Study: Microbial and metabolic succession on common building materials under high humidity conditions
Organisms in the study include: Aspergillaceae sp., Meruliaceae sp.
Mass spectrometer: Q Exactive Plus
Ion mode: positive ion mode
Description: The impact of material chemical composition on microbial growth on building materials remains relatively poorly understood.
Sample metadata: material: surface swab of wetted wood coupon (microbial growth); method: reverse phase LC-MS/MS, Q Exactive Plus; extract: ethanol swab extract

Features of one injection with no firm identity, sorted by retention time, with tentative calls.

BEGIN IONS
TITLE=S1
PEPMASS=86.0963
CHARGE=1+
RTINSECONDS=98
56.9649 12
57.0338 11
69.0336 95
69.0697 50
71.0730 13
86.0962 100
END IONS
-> Best ion formula, uncertain: C5H12N+.

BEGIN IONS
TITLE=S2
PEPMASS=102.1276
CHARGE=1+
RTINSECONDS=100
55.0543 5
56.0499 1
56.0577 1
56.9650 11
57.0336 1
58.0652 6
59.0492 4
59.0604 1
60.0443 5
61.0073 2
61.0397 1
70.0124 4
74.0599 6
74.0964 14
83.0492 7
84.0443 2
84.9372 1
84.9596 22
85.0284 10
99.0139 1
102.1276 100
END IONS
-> Composition C6H16N+; not identified further.

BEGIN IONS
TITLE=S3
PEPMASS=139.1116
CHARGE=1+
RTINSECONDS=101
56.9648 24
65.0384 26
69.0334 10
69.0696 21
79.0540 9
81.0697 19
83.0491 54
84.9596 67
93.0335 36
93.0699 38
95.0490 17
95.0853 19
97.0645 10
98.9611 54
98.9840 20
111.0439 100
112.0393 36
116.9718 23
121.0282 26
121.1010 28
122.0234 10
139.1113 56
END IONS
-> Composition C9H15O+; not identified further. Much of the strong signal is not assigned to this ion.

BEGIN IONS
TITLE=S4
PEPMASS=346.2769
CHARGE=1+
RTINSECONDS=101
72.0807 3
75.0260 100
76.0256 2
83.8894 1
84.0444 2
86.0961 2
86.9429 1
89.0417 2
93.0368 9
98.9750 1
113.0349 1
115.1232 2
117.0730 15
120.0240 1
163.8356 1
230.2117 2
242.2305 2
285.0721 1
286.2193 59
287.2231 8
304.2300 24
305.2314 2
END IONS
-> Mass differences fit C3H6 to 304.2300. Ranked ion formulas (unconfirmed): C19H40NO2S+ 0.31.

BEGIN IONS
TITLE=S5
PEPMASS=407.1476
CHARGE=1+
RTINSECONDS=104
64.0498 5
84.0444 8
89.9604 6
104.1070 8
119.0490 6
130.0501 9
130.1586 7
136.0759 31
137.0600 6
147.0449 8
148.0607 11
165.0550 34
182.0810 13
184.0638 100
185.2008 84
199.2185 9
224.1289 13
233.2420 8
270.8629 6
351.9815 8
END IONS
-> By mass alone: 148.0607 C5H10NO4+, 137.0600 C8H9O2+, 136.0759 C8H10NO+, 130.1586 C8H20N+, 130.0501 C5H8NO3+, 104.1070 C5H14NO+, 84.0444 C4H6NO+. Commonly read as 136.0759 (tyrosine immonium), though other structures fit.

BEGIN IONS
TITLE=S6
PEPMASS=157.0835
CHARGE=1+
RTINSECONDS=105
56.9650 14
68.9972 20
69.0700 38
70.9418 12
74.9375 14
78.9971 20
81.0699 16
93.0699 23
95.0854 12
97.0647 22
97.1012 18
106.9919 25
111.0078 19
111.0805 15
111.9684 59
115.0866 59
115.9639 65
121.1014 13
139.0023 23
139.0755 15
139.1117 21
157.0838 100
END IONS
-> Best ion formula, uncertain: C6H14NaO3+. This scan alone may not settle the call. Much of the strong signal is not assigned to this ion.

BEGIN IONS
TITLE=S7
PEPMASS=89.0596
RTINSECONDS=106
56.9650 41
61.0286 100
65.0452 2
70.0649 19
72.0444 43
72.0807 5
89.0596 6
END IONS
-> Mass differences fit C2H4 to 61.0286. By mass alone: 61.0286 C2H5O2+.

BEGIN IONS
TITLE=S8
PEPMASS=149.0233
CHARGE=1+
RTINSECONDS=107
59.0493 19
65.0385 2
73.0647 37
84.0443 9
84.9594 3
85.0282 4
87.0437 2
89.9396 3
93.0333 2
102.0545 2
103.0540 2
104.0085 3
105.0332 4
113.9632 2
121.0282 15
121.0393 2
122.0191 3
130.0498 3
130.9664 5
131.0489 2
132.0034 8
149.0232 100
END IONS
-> Composition C8H5O3+; not identified further. This scan alone may not settle the call.

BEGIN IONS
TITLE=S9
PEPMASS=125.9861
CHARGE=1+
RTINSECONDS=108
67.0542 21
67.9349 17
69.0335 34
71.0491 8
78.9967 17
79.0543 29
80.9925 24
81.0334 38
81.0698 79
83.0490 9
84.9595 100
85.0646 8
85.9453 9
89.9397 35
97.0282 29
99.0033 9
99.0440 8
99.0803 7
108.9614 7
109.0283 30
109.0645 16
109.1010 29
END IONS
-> Not annotated.

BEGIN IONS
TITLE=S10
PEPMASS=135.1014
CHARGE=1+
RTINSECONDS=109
59.0492 1
73.0647 100 C4H9O+ (piece *CCOCC)
74.0680 3
89.0596 21 C4H9O2+
91.0539 2
107.0490 3
117.0907 2
118.0317 3
END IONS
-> Likely 2-(2-Ethoxyethoxy)ethanol, CCOCCOCCO (C6H14O3, [M+H]+).
Chance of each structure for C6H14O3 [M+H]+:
- 2-(2-Ethoxyethoxy)ethanol, CCOCCOCCO: 80%
- other: 20%

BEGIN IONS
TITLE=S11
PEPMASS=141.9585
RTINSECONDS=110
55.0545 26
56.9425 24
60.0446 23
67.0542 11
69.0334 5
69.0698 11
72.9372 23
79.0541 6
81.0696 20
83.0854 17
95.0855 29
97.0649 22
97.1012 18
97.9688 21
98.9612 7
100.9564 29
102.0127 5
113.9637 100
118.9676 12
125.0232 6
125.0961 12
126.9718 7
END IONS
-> Likely iron adduct ion: FeC3H4NO2+.

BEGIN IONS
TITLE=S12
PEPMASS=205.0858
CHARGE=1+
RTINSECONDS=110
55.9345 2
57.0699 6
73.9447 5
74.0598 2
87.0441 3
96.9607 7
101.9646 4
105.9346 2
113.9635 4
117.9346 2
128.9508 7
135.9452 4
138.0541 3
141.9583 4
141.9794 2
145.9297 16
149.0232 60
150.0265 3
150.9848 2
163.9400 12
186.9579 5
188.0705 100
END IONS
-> Best ion formula, uncertain: C12H13O3+. Much of the strong signal is not assigned to this ion.

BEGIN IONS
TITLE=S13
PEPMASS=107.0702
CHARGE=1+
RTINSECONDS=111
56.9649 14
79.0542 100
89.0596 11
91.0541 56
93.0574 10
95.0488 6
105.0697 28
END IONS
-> Composition C4H11O3+; not identified further. Much of the strong signal is not assigned to this ion.

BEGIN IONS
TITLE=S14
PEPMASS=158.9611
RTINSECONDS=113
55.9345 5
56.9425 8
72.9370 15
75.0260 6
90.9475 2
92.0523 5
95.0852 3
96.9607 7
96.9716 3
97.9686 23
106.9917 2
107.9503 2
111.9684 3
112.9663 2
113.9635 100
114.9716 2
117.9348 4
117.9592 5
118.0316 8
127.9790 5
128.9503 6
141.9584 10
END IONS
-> Likely inorganic or metal-containing ion.

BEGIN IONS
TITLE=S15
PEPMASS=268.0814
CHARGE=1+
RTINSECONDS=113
74.0599 11 C3H8NO+
98.9840 27
120.0806 11 C8H10N+
124.9900 7
136.9311 6
159.8582 5
161.0971 7
163.0753 7 C10H11O2+
166.0869 6 C9H12NO2+
176.0708 5 C10H10NO2+
177.0909 79 C11H13O2+
184.1599 5
195.1013 100
196.1030 5
208.0605 48 C10H10NO4+
222.0756 59 C11H12NO4+
250.8798 61
END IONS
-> Ion C12H14NO6+, likely [M+H]+ of C12H13NO6; structure open.

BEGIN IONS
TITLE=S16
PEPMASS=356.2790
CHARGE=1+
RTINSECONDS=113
50.0547 2
50.0572 2
118.0772 19 C9H10+•
125.9987 2
133.0646 2
133.1007 3
140.8986 2
160.1244 4
161.0958 100 C11H13O+
162.0989 2
175.1114 3
176.1196 31 C12H16O+•
177.0907 45 C11H13O2+
249.1845 96
250.1873 8
260.1079 3
300.2953 2
END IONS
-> Tentatively 1,4-bis(2-tert-butylperoxypropan-2-yl)benzene, CC(C)(C)OOC(C)(C)c1ccc(C(C)(C)OOC(C)(C)C)cc1 (C20H34O4, [M+NH4]+).
Chance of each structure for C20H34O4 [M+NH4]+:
- 1,4-bis(2-tert-butylperoxypropan-2-yl)benzene, CC(C)(C)OOC(C)(C)c1ccc(C(C)(C)OOC(C)(C)C)cc1: 57%
- other: 43%

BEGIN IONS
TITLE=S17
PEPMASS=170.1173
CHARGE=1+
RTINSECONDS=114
58.0653 100 C3H8N+
67.0543 59 C5H7+
69.0698 19 C5H9+
81.0699 29 C6H9+
83.0853 8 C6H11+
93.0697 28 C7H9+
95.0490 99 C6H7O+
95.0853 18 C7H11+
96.9609 16
99.0440 14 C5H7O2+
107.0852 55 C8H11+
107.9595 33
109.1011 22 C8H13+
111.0441 8 C6H7O2+
111.0804 16 C7H11O+
123.1166 19
125.0958 15 C8H13O+
128.9507 45
133.1014 8
139.0749 68 C8H11O2+
151.1121 15
151.9492 7
END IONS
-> Ion C9H16NO2+, likely [M+H]+ of C9H15NO2; structure open.

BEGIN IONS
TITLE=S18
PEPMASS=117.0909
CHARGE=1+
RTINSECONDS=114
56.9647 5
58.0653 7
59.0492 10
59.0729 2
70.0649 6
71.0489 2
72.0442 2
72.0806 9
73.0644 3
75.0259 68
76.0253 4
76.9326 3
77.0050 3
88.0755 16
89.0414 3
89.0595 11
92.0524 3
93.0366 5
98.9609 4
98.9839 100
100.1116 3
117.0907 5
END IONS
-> Best ion formula, uncertain: C6H13O2+. Much of the strong signal is not assigned to this ion.

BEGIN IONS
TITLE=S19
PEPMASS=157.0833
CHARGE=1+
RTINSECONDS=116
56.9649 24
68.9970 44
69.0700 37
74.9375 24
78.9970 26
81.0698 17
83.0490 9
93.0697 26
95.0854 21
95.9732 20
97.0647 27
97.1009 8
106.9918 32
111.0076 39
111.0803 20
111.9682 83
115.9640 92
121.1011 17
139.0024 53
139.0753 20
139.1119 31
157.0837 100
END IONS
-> Best ion formula, uncertain: C6H14NaO3+. This scan alone may not settle the call. Much of the strong signal is not assigned to this ion.

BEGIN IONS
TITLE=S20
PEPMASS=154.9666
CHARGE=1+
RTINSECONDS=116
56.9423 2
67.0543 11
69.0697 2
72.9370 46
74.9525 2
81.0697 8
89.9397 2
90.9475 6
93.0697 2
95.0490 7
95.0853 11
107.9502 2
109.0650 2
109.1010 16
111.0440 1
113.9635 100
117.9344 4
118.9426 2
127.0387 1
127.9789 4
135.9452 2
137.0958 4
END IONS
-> Likely inorganic or metal-containing ion.

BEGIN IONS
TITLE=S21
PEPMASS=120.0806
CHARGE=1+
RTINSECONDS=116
53.9501 1
56.9650 2
60.9866 3
75.0259 3
78.9968 2
84.9596 49
88.0038 2
89.0015 3
91.0542 41 C7H7+
92.0572 3
93.0696 13 C7H9+
102.0129 7
103.0540 26 C8H7+
104.0569 2
115.9639 7
117.9598 2
120.0806 100 precursor
END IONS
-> Composition C8H10N+; not identified further.

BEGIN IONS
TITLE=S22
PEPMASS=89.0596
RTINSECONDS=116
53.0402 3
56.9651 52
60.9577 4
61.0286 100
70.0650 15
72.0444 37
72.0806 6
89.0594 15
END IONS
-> Mass differences fit C2H4 to 61.0286. By mass alone: 61.0286 C2H5O2+.
